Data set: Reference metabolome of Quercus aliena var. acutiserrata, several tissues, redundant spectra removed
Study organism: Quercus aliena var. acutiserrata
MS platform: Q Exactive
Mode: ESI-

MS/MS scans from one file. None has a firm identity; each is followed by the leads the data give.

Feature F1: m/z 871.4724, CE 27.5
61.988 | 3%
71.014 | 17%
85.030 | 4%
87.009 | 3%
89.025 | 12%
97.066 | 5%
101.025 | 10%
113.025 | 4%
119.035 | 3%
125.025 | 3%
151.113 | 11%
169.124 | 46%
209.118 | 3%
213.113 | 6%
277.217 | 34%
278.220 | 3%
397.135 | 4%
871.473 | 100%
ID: Low-mass fragments fit 169.124 C10H17O2-, 151.113 C10H15O-, 125.025 C6H5O3-, 119.035 C4H7O4-, 113.025 C5H5O3-, 101.025 C4H5O3-, 97.066 C6H9O-, 89.025 C3H5O3-, 87.009 C3H3O3-, 85.030 C4H5O2-, 71.014 C3H3O2-.

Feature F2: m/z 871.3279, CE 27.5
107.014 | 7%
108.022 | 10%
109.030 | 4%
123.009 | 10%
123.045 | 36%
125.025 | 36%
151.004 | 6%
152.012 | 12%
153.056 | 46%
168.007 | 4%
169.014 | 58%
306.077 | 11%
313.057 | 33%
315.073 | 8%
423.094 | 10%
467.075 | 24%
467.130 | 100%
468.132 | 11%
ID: Low-mass fragments fit 153.056 C8H9O3-, 125.025 C6H5O3-, 123.045 C7H7O2-.

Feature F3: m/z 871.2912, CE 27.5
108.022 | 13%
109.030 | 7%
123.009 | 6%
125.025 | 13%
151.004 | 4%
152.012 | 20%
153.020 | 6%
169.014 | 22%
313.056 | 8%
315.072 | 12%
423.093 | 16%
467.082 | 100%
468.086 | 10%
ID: Low-mass fragments fit 125.025 C6H5O3-, 109.030 C6H5O2-.
